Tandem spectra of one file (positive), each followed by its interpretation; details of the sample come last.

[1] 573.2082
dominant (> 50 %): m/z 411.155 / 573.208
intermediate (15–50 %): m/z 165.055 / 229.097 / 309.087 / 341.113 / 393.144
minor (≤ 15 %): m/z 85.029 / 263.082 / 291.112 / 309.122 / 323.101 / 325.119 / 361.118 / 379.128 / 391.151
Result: Tentatively C=CC1C(OC2OC(CO)C(O)C(O)C2O)OC=C(C(=O)OC)C1CC1=NC(C(=O)O)Cc2c1[nH]c1ccccc21 or a related isomer (C28H32N2O11, [M+H]+). Elutes at 265 s.
Ranked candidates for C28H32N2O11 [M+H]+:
- C=CC1C(OC2OC(CO)C(O)C(O)C2O)OC=C(C(=O)OC)C1CC1=NC(C(=O)O)Cc2c1[nH]c1ccccc21: 52%
- none of these: 48%
Assigned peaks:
- 85.029 = C4H5O2+
- 165.055 = C9H9O3+
- 229.097 = C13H13N2O2+
- 263.082 = C16H11N2O2+
- 291.112 = C18H15N2O2+
- 309.087 = C17H13N2O4+
- 325.119 = C18H17N2O4+
- 341.113 = C18H17N2O5+
- 361.118 = C21H17N2O4+
- 391.151 = C19H23N2O7+
- 393.144 = C22H21N2O5+
- 411.155 = C22H23N2O6+
- 573.208 = C28H33N2O11+ precursor

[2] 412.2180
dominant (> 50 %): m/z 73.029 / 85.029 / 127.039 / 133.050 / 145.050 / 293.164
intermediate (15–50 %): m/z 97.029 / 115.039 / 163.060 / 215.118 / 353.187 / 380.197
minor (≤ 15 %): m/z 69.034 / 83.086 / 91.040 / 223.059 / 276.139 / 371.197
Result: By mass alone: 145.050 C6H9O4+, 133.050 C5H9O4+, 127.039 C6H7O3+, 115.039 C5H7O3+, 97.029 C5H5O2+, 85.029 C4H5O2+, 83.086 C6H11+. Elutes at 252 s.

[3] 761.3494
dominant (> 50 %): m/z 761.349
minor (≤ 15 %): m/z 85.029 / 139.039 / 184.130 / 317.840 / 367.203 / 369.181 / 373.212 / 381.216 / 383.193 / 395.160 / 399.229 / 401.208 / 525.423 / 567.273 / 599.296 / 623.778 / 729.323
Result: Neutral losses: CH4O to 729.323, C6H10O5 to 599.296. By mass alone: 139.039 C7H7O3+. Elutes at 264 s.

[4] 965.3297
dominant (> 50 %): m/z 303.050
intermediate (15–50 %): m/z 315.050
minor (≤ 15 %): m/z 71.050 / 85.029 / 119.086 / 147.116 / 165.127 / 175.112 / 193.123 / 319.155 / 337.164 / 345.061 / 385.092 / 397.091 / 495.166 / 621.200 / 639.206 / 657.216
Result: By mass alone: 165.127 C11H17O+, 85.029 C4H5O2+. Elutes at 260 s.

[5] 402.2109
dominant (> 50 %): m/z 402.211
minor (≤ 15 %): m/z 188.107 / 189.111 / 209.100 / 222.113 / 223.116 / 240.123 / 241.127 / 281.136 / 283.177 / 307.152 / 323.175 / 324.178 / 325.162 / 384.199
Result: Composition C22H29N2O5+; not identified further. The selected precursor is its M+1 isotope peak. Elutes at 260 s.

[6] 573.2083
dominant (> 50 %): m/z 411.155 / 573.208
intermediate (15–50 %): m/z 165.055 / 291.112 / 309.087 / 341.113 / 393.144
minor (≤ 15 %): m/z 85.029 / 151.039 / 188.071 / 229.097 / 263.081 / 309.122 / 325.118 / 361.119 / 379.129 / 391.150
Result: Tentatively C=CC1C(OC2OC(CO)C(O)C(O)C2O)OC=C(C(=O)OC)C1CC1=NC(C(=O)O)Cc2c1[nH]c1ccccc21 or a related isomer (C28H32N2O11, [M+H]+). Elutes at 263 s.
Ranked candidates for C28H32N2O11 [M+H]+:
- C=CC1C(OC2OC(CO)C(O)C(O)C2O)OC=C(C(=O)OC)C1CC1=NC(C(=O)O)Cc2c1[nH]c1ccccc21: 52%
- none of these: 48%
Assigned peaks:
- 165.055 = C9H9O3+
- 229.097 = C13H13N2O2+
- 291.112 = C18H15N2O2+
- 309.087 = C17H13N2O4+
- 341.113 = C18H17N2O5+
- 379.129 = C21H19N2O5+
- 391.150 = C19H23N2O7+
- 393.144 = C22H21N2O5+
- 411.155 = C22H23N2O6+
- 573.208 = C28H33N2O11+ precursor

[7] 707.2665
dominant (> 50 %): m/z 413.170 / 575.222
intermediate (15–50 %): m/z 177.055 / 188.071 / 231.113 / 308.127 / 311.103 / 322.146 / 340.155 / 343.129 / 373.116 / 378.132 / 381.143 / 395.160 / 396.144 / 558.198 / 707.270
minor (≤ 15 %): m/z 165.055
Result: Unassigned. Elutes at 261 s.

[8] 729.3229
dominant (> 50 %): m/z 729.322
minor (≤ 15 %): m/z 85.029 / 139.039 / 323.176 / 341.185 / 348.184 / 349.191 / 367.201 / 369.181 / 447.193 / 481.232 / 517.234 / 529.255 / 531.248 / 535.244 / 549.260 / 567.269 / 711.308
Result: Ion C37H49N2O13+, likely [M+H]+ of C37H48N2O13; structure open. Elutes at 265 s.
Assigned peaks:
- 85.029 = C4H5O2+
- 139.039 = C7H7O3+
- 323.176 = C20H23N2O2+
- 341.185 = C20H25N2O3+
- 348.184 = C22H24N2O2+•
- 349.191 = C22H25N2O2+
- 367.201 = C22H27N2O3+
- 369.181 = C21H25N2O4+
- 447.193 = C26H27N2O5+
- 517.234 = C30H33N2O6+
- 529.255 = C28H37N2O8+
- 531.248 = C28H37NO9+•
- 535.244 = C30H35N2O7+
- 549.260 = C31H37N2O7+
- 567.269 = C31H39N2O8+
- 729.322 = C37H49N2O13+ precursor

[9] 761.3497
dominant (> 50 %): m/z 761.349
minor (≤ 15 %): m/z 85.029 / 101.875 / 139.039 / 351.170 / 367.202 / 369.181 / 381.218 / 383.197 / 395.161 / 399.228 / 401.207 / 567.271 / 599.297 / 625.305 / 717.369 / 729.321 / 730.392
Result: Neutral losses: C6H10O5 to 599.297. By mass alone: 139.039 C7H7O3+, 85.029 C4H5O2+. Elutes at 263 s.

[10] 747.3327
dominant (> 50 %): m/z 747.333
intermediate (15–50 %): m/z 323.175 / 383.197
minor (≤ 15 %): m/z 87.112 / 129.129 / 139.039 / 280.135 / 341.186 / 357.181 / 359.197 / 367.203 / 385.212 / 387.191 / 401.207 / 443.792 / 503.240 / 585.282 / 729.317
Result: By mass alone: 139.039 C7H7O3+. Ranked ion formulas (unconfirmed): C33H57NaO15P+, score 0.24. Elutes at 251 s.

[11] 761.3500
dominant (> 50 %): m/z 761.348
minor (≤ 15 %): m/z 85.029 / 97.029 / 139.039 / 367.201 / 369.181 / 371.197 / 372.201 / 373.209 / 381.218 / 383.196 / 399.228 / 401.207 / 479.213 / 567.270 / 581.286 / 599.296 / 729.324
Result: Neutral losses: CH4O to 729.324, C6H10O5 to 599.296. By mass alone: 139.039 C7H7O3+, 97.029 C5H5O2+, 85.029 C4H5O2+. Elutes at 255 s.

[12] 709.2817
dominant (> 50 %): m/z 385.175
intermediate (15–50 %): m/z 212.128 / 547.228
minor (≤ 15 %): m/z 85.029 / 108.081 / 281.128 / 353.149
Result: Ion C33H45N2O15+, likely [M+H]+ of C33H44N2O15; structure open. Elutes at 253 s.
Assigned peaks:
- 108.081 = C7H10N+
- 212.128 = C11H18NO3+
- 385.175 = C21H25N2O5+
- 547.228 = C27H35N2O10+

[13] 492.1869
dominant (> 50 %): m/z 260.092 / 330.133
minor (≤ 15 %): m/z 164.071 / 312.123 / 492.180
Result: Tentatively Demethylisoalangiside, C=CC1C(OC2OC(CO)C(O)C(O)C2O)OC=C2C(=O)N3CCc4cc(O)c(O)cc4C3CC21 or a related isomer (C24H29NO10, [M+H]+). Elutes at 256 s.
Ranked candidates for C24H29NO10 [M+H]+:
- Demethylisoalangiside, C=CC1C(OC2OC(CO)C(O)C(O)C2O)OC=C2C(=O)N3CCc4cc(O)c(O)cc4C3CC21: 41%
- none of these: 59%
Assigned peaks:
- 164.071 = C9H10NO2+
- 260.092 = C14H14NO4+
- 330.133 = C18H20NO5+

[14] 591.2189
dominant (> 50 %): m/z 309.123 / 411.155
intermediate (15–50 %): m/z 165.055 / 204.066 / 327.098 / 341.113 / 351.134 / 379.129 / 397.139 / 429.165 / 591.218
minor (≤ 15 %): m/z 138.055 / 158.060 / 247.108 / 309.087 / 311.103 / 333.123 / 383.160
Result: Ion C28H35N2O12+, likely [M+H]+ of C28H34N2O12; structure open. Elutes at 264 s.
Assigned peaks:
- 138.055 = C7H8NO2+
- 158.060 = C10H8NO+
- 165.055 = C9H9O3+
- 204.066 = C11H10NO3+
- 247.108 = C13H15N2O3+
- 309.087 = C17H13N2O4+
- 309.123 = C18H17N2O3+
- 311.103 = C17H15N2O4+
- 327.098 = C17H15N2O5+
- 333.123 = C20H17N2O3+
- 341.113 = C18H17N2O5+
- 351.134 = C20H19N2O4+
- 379.129 = C21H19N2O5+
- 383.160 = C21H23N2O5+
- 397.139 = C21H21N2O6+
- 411.155 = C22H23N2O6+
- 429.165 = C22H25N2O7+
- 591.218 = C28H35N2O12+ precursor

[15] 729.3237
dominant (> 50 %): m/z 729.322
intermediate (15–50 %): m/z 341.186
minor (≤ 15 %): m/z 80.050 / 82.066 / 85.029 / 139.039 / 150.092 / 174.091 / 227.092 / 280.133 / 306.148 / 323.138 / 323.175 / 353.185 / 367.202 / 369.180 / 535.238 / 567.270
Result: Ion formula probably C37H49N2O13+. This scan alone may not settle the call. Elutes at 258 s.
Assigned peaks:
- 80.050 = C5H6N+
- 82.066 = C5H8N+
- 85.029 = C4H5O2+
- 139.039 = C7H7O3+
- 150.092 = C9H12NO+
- 174.091 = C11H12NO+
- 227.092 = C11H15O5+
- 280.133 = C18H18NO2+
- 306.148 = C20H20NO2+
- 323.175 = C20H23N2O2+
- 341.186 = C20H25N2O3+
- 367.202 = C22H27N2O3+
- 535.238 = C24H39O13+
- 567.270 = C31H39N2O8+
- 729.322 = C37H49N2O13+ precursor

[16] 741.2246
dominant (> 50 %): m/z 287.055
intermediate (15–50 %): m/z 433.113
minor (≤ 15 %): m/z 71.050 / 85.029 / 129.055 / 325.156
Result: Tentatively CC1OC(Oc2c(-c3ccc(O)cc3)oc3cc(OC4OC(CO)C(O)C(O)C4OC4OC(C)C(O)C(O)C4O)cc(O)c3c2=O)C(O)C(O)C1O or a related isomer (C33H40O19, [M+H]+). Elutes at 248 s.
Ranked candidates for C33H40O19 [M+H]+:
- Kaempferol-3-Glucoside-2''-Rhamnoside-7-Rhamnoside, CC1OC(Oc2cc(O)c3c(=O)c(OC4OC(CO)C(O)C(O)C4OC4OC(C)C(O)C(O)C4O)c(-c4ccc(O)cc4)oc3c2)C(O)C(O)C1O: 16%
- CC1OC(Oc2cc(O)c3c(=O)c(OC4OC(C)C(O)C(O)C4OC4OC(CO)C(O)C(O)C4O)c(-c4ccc(O)cc4)oc3c2)C(O)C(O)C1O: 10%
- CC1OC(Oc2c(-c3ccc(O)cc3)oc3cc(OC4OC(CO)C(O)C(O)C4OC4OC(C)C(O)C(O)C4O)cc(O)c3c2=O)C(O)C(O)C1O: 9%
- CC1OC(Oc2cc(O)c3c(=O)c(OC4OC(C)C(OC5OC(CO)C(O)C(O)C5O)C(O)C4O)c(-c4ccc(O)cc4)oc3c2)C(O)C(O)C1O: 8%
- none of these: 57%
Assigned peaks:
- 71.050 = C4H7O+
- 85.029 = C4H5O2+
- 129.055 = C6H9O3+
- 287.055 = C15H11O6+
- 433.113 = C21H21O10+

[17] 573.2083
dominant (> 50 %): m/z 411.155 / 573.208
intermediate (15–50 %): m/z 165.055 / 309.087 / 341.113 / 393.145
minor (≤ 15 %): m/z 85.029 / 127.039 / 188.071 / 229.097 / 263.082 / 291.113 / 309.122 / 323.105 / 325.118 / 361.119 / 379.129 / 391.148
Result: Tentatively C=CC1C(OC2OC(CO)C(O)C(O)C2O)OC=C(C(=O)OC)C1CC1=NC(C(=O)O)Cc2c1[nH]c1ccccc21 or a related isomer (C28H32N2O11, [M+H]+). Elutes at 264 s.
Ranked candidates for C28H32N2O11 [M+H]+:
- C=CC1C(OC2OC(CO)C(O)C(O)C2O)OC=C(C(=O)OC)C1CC1=NC(C(=O)O)Cc2c1[nH]c1ccccc21: 52%
- none of these: 48%
Assigned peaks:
- 165.055 = C9H9O3+
- 229.097 = C13H13N2O2+
- 291.113 = C18H15N2O2+
- 309.087 = C17H13N2O4+
- 325.118 = C18H17N2O4+
- 341.113 = C18H17N2O5+
- 379.129 = C21H19N2O5+
- 393.145 = C22H21N2O5+
- 411.155 = C22H23N2O6+
- 573.208 = C28H33N2O11+ precursor

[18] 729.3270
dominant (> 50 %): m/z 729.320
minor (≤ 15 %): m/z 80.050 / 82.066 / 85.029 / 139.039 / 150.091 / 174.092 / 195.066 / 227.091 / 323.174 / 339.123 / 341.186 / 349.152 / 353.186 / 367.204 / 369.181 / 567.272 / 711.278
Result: By mass alone: 150.091 C9H12NO+, 139.039 C7H7O3+. Elutes at 255 s.

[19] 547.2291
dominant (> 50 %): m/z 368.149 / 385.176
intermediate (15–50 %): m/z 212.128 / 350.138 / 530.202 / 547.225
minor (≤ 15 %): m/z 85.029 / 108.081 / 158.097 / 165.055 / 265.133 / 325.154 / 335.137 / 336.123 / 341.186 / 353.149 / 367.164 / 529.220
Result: Ion C27H35N2O10+, likely [M+H]+ of C27H34N2O10; structure open. Elutes at 246 s.
Assigned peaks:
- 85.029 = C4H5O2+
- 108.081 = C7H10N+
- 158.097 = C11H12N+
- 212.128 = C11H18NO3+
- 353.149 = C20H21N2O4+
- 368.149 = C21H22NO5+
- 385.176 = C21H25N2O5+
- 529.220 = C27H33N2O9+ (loss of H2O)
- 530.202 = C27H32NO10+ (loss of NH3)
- 547.225 = C27H35N2O10+ precursor

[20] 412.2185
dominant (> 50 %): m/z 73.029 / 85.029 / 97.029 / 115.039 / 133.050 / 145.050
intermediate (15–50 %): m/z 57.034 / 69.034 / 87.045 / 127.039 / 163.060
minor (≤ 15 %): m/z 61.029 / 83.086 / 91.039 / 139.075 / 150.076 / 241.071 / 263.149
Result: Tentatively CC(C)=CCCOC1OC(COC2OCC(O)(CO)C2O)C(O)C(O)C1O or a related isomer (C17H30O10, [M+NH4]+). Elutes at 256 s.
Assigned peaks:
- 57.034 = C3H5O+
- 61.029 = C2H5O2+
- 69.034 = C4H5O+
- 73.029 = C3H5O2+
- 83.086 = C6H11+
- 85.029 = C4H5O2+
- 87.045 = C4H7O2+
- 91.039 = C3H7O3+
- 97.029 = C5H5O2+
- 115.039 = C5H7O3+
- 127.039 = C6H7O3+
- 133.050 = C5H9O4+
- 139.075 = C8H11O2+
- 145.050 = C6H9O4+
- 150.076 = C5H12NO4+
- 163.060 = C6H11O5+
- 263.149 = C12H23O6+

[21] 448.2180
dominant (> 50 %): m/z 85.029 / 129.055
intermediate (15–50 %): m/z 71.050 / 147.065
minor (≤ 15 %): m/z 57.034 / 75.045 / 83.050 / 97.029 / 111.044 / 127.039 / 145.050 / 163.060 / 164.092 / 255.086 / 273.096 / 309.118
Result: Tentatively CC1OC(OC2C(O)C(CO)OC(OCCc3ccccc3)C2O)C(O)C(O)C1O or a related isomer (C20H30O10, [M+NH4]+). Class: Organooxygen compounds. Elutes at 257 s.
Ranked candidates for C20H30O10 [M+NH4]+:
- 2-Phenylethyl D-rutinoside, CC1OC(OCC2OC(OCCc3ccccc3)C(O)C(O)C2O)C(O)C(O)C1O: 30%
- CC1OC(OC2C(O)C(CO)OC(OCCc3ccccc3)C2O)C(O)C(O)C1O: 5%
- CC1OC(OC2C(OCCc3ccccc3)OC(CO)C(O)C2O)C(O)C(O)C1O: 4%
- none of these: 61%
Assigned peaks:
- 57.034 = C3H5O+
- 71.050 = C4H7O+
- 75.045 = C3H7O2+
- 83.050 = C5H7O+
- 85.029 = C4H5O2+
- 111.044 = C6H7O2+
- 127.039 = C6H7O3+
- 129.055 = C6H9O3+
- 145.050 = C6H9O4+
- 147.065 = C6H11O4+
- 164.092 = C6H14NO4+

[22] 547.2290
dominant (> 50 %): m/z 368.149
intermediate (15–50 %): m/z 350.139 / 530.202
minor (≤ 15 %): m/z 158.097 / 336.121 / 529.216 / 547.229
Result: Ion C27H35N2O10+, likely [M+H]+ of C27H34N2O10; structure open. Elutes at 245 s.
Assigned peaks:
- 158.097 = C11H12N+
- 350.139 = C21H20NO4+
- 368.149 = C21H22NO5+
- 530.202 = C27H32NO10+ (loss of NH3)
- 547.229 = C27H35N2O10+ precursor

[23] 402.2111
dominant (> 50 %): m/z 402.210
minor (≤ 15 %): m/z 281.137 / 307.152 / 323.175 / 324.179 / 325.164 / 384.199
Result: Composition C22H29N2O5+; not identified further. The selected precursor is its M+1 isotope peak. Elutes at 257 s.

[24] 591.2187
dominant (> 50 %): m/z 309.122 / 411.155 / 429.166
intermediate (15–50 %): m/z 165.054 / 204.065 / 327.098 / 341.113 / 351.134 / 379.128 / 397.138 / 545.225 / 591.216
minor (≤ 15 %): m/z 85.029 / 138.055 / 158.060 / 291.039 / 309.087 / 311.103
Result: Ion C28H35N2O12+, likely [M+H]+ of C28H34N2O12; structure open. Elutes at 265 s.
Assigned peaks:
- 85.029 = C4H5O2+
- 138.055 = C7H8NO2+
- 158.060 = C10H8NO+
- 165.054 = C9H9O3+
- 204.065 = C11H10NO3+
- 309.087 = C17H13N2O4+
- 311.103 = C17H15N2O4+
- 327.098 = C17H15N2O5+
- 341.113 = C18H17N2O5+
- 351.134 = C20H19N2O4+
- 379.128 = C21H19N2O5+
- 397.138 = C18H23NO9+•
- 411.155 = C22H23N2O6+
- 429.166 = C22H25N2O7+
- 591.216 = C28H35N2O12+ precursor

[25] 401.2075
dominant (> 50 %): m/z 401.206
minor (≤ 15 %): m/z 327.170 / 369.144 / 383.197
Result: Ion C22H29N2O5+, likely [M+H]+ of C22H28N2O5; structure open. Elutes at 246 s.
Assigned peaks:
- 327.170 = C19H23N2O3+ (loss of C3H6O2)
- 383.197 = C22H27N2O4+ (loss of H2O)
- 401.206 = C22H29N2O5+ precursor

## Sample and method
Species: Hedera canariensis
Instrument: Orbitrap Fusion
Setting: botanical garden, adult live plants
Material: leaf
Data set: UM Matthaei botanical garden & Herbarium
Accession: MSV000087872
